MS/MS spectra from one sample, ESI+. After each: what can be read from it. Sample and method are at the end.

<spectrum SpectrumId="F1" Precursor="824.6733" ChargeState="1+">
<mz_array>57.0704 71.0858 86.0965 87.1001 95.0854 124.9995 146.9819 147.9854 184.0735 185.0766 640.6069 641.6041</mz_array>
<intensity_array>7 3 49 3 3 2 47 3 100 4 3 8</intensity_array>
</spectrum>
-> Small ions: 86.0965 C5H12N+, 57.0704 C4H9+. No confident formula. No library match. Retention time: 473 s.

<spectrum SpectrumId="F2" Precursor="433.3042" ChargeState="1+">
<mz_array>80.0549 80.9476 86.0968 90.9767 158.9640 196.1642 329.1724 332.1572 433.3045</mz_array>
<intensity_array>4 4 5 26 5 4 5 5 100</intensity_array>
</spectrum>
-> Composition C23H42N2NaO4+; not identified further. Another ion of the same compound would help confirm this. Retention time: 453 s.

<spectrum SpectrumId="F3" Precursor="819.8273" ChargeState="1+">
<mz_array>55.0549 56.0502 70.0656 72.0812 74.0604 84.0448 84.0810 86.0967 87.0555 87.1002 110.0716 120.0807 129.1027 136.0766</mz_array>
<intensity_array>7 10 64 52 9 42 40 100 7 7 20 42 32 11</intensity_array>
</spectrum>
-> Small ions: 136.0766 C8H10NO+, 129.1027 C6H13N2O+, 120.0807 C8H10N+, 87.0555 C3H7N2O+, 86.0967 C5H12N+, 84.0810 C5H10N+, 84.0448 C4H6NO+, 74.0604 C3H8NO+, 72.0812 C4H10N+, 70.0656 C4H8N+, 56.0502 C3H6N+, 55.0549 C4H7+. Commonly read as 120.0807 (phenylalanine immonium), 86.0967 (leucine or isoleucine immonium), 84.0810 (lysine or pipecolate immonium), though other structures fit. No confident formula. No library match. Retention time: 347 s.

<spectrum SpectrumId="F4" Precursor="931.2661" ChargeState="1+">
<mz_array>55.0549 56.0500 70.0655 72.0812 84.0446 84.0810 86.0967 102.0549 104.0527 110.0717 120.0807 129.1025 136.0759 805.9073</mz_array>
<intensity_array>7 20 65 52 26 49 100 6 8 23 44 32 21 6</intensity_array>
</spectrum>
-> Small ions: 136.0759 C8H10NO+, 129.1025 C6H13N2O+, 120.0807 C8H10N+, 102.0549 C4H8NO2+, 86.0967 C5H12N+, 84.0810 C5H10N+, 84.0446 C4H6NO+, 72.0812 C4H10N+, 70.0655 C4H8N+, 56.0500 C3H6N+, 55.0549 C4H7+. Commonly read as 136.0759 (tyrosine immonium), 120.0807 (phenylalanine immonium), 86.0967 (leucine or isoleucine immonium), though other structures fit. No confident formula. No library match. Retention time: 355 s.

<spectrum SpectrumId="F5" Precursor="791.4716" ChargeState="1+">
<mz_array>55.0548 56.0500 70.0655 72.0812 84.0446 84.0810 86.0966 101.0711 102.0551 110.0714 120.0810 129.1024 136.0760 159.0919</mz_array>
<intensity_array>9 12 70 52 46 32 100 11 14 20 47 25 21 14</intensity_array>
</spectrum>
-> Small ions: 159.0919 C10H11N2+, 136.0760 C8H10NO+, 129.1024 C6H13N2O+, 120.0810 C8H10N+, 110.0714 C5H8N3+, 102.0551 C4H8NO2+, 101.0711 C4H9N2O+, 86.0966 C5H12N+, 84.0810 C5H10N+, 84.0446 C4H6NO+, 72.0812 C4H10N+, 70.0655 C4H8N+, 56.0500 C3H6N+, 55.0548 C4H7+. Commonly read as 136.0760 (tyrosine immonium), 120.0810 (phenylalanine immonium), 110.0714 (histidine immonium), though other structures fit. No confident formula. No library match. Retention time: 291 s.

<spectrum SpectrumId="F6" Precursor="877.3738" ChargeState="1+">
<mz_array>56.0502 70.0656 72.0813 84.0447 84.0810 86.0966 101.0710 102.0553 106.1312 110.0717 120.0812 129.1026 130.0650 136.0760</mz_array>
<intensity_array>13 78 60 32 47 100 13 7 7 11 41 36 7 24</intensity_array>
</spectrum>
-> Small ions: 136.0760 C8H10NO+, 130.0650 C9H8N+, 129.1026 C6H13N2O+, 120.0812 C8H10N+, 102.0553 C4H8NO2+, 101.0710 C4H9N2O+, 86.0966 C5H12N+, 84.0810 C5H10N+, 84.0447 C4H6NO+, 72.0813 C4H10N+, 70.0656 C4H8N+, 56.0502 C3H6N+. Commonly read as 136.0760 (tyrosine immonium), 120.0812 (phenylalanine immonium), 86.0966 (leucine or isoleucine immonium), though other structures fit. No confident formula. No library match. Retention time: 348 s.

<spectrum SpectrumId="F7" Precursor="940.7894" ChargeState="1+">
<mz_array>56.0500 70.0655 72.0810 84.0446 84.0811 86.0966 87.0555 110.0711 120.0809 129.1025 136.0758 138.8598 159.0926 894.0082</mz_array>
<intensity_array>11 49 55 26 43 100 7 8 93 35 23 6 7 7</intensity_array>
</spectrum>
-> Small ions: 136.0758 C8H10NO+, 129.1025 C6H13N2O+, 120.0809 C8H10N+, 110.0711 C5H8N3+, 87.0555 C3H7N2O+, 86.0966 C5H12N+, 84.0811 C5H10N+, 84.0446 C4H6NO+, 72.0810 C4H10N+, 70.0655 C4H8N+, 56.0500 C3H6N+. Commonly read as 136.0758 (tyrosine immonium), 120.0809 (phenylalanine immonium), 86.0966 (leucine or isoleucine immonium), though other structures fit. No confident formula. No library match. Retention time: 414 s.

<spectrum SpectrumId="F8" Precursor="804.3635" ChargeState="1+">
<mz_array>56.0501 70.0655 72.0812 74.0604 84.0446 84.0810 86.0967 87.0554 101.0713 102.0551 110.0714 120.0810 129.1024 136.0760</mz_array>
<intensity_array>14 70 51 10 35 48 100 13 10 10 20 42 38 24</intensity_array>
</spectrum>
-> Small ions: 136.0760 C8H10NO+, 129.1024 C6H13N2O+, 120.0810 C8H10N+, 110.0714 C5H8N3+, 102.0551 C4H8NO2+, 101.0713 C4H9N2O+, 87.0554 C3H7N2O+, 86.0967 C5H12N+, 84.0810 C5H10N+, 84.0446 C4H6NO+, 74.0604 C3H8NO+, 72.0812 C4H10N+, 70.0655 C4H8N+, 56.0501 C3H6N+. Commonly read as 136.0760 (tyrosine immonium), 120.0810 (phenylalanine immonium), 110.0714 (histidine immonium), though other structures fit. No confident formula. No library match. Retention time: 308 s.

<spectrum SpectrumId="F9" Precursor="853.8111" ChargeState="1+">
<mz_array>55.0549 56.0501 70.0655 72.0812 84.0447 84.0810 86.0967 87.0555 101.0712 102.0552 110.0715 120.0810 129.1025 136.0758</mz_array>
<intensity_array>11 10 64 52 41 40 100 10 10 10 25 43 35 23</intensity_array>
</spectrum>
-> Small ions: 136.0758 C8H10NO+, 129.1025 C6H13N2O+, 120.0810 C8H10N+, 110.0715 C5H8N3+, 102.0552 C4H8NO2+, 101.0712 C4H9N2O+, 87.0555 C3H7N2O+, 86.0967 C5H12N+, 84.0810 C5H10N+, 84.0447 C4H6NO+, 72.0812 C4H10N+, 70.0655 C4H8N+, 56.0501 C3H6N+, 55.0549 C4H7+. Commonly read as 136.0758 (tyrosine immonium), 120.0810 (phenylalanine immonium), 110.0715 (histidine immonium), though other structures fit. No confident formula. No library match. Retention time: 323 s.

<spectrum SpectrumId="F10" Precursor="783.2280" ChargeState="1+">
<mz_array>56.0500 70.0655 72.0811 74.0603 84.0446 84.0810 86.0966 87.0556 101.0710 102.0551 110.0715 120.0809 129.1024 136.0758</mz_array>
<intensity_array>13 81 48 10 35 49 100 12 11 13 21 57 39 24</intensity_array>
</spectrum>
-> Small ions: 136.0758 C8H10NO+, 129.1024 C6H13N2O+, 120.0809 C8H10N+, 110.0715 C5H8N3+, 102.0551 C4H8NO2+, 101.0710 C4H9N2O+, 87.0556 C3H7N2O+, 86.0966 C5H12N+, 84.0810 C5H10N+, 84.0446 C4H6NO+, 74.0603 C3H8NO+, 72.0811 C4H10N+, 70.0655 C4H8N+, 56.0500 C3H6N+. Commonly read as 136.0758 (tyrosine immonium), 120.0809 (phenylalanine immonium), 110.0715 (histidine immonium), though other structures fit. No confident formula. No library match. Retention time: 307 s.

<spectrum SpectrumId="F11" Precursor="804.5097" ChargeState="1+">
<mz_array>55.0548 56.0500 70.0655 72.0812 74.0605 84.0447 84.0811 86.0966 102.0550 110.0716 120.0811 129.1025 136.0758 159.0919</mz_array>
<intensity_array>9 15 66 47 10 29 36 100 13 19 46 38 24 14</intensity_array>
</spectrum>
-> Small ions: 159.0919 C10H11N2+, 136.0758 C8H10NO+, 129.1025 C6H13N2O+, 120.0811 C8H10N+, 102.0550 C4H8NO2+, 86.0966 C5H12N+, 84.0811 C5H10N+, 84.0447 C4H6NO+, 74.0605 C3H8NO+, 72.0812 C4H10N+, 70.0655 C4H8N+, 56.0500 C3H6N+, 55.0548 C4H7+. Commonly read as 136.0758 (tyrosine immonium), 120.0811 (phenylalanine immonium), 86.0966 (leucine or isoleucine immonium), though other structures fit. No confident formula. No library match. Retention time: 319 s.

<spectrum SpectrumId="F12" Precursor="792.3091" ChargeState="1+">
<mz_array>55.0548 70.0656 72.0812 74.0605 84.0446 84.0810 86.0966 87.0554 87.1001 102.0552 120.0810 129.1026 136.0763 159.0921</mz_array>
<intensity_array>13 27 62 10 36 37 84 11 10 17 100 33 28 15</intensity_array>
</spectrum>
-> Small ions: 159.0921 C10H11N2+, 136.0763 C8H10NO+, 129.1026 C6H13N2O+, 120.0810 C8H10N+, 102.0552 C4H8NO2+, 87.0554 C3H7N2O+, 86.0966 C5H12N+, 84.0810 C5H10N+, 84.0446 C4H6NO+, 74.0605 C3H8NO+, 72.0812 C4H10N+, 70.0656 C4H8N+, 55.0548 C4H7+. Commonly read as 159.0921 (tryptophan immonium), 136.0763 (tyrosine immonium), 120.0810 (phenylalanine immonium), though other structures fit. No confident formula. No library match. Retention time: 353 s.

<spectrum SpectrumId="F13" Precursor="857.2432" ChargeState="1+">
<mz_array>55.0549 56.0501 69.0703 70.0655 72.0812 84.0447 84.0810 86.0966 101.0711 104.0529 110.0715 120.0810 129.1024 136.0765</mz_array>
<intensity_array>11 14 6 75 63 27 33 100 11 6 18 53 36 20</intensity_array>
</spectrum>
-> Small ions: 136.0765 C8H10NO+, 129.1024 C6H13N2O+, 120.0810 C8H10N+, 110.0715 C5H8N3+, 101.0711 C4H9N2O+, 86.0966 C5H12N+, 84.0810 C5H10N+, 84.0447 C4H6NO+, 72.0812 C4H10N+, 70.0655 C4H8N+, 69.0703 C5H9+, 56.0501 C3H6N+, 55.0549 C4H7+. Commonly read as 136.0765 (tyrosine immonium), 120.0810 (phenylalanine immonium), 110.0715 (histidine immonium), though other structures fit. No confident formula. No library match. Retention time: 342 s.
